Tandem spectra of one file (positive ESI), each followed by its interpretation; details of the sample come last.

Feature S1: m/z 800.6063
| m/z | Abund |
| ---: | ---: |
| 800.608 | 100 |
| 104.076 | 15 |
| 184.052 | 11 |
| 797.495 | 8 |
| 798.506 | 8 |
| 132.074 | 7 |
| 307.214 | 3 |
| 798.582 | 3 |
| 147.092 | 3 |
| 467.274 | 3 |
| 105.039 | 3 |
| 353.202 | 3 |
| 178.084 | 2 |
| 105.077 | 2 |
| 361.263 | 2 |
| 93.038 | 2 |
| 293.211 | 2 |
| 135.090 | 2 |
Low-mass fragments fit 147.092 C9H11N2+. RT = 8.3 min

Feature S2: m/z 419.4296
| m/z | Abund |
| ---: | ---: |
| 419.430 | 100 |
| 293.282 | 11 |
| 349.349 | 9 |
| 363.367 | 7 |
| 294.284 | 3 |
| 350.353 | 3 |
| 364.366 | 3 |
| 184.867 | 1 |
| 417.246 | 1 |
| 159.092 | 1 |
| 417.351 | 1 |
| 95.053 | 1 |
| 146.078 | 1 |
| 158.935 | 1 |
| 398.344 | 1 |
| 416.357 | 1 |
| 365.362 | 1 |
Losses from the precursor: C4H8 to 363.367. Low-mass fragments fit 159.092 C10H11N2+. RT = 8.6 min

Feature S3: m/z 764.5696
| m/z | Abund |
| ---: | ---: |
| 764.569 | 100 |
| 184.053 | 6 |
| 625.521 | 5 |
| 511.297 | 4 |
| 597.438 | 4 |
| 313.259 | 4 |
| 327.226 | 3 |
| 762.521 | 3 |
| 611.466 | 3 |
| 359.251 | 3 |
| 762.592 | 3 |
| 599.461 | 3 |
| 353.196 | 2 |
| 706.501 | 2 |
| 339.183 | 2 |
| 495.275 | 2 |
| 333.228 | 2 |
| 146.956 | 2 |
The ion is C42H79NNaO9+. This ion alone may not settle the call. RT = 9.7 min

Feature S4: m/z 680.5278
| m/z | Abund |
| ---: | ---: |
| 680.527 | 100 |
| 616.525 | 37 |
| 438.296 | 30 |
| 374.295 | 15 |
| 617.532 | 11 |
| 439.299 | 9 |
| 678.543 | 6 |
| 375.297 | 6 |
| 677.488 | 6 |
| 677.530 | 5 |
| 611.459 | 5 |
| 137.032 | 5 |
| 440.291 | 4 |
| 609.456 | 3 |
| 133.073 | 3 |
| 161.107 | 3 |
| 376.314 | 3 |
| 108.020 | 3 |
Low-mass fragments fit 161.107 C10H13N2+. RT = 10.4 min

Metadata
Organism: Sarcophyton glaucum
Acquired on: maXis
Preparation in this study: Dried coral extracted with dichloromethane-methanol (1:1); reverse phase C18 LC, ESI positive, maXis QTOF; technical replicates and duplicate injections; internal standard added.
Setting: Short Drop-Off
Extract: dichloromethane-methanol (1:1)
Method: C18 reverse phase, ESI positive, maXis
Material: soft coral crude extract
Latitude and longitude as deposited: 7.27 N, 134.53 E
Strain: S. glaucum clade F
Study: Sarcophyton coral samples from Palau
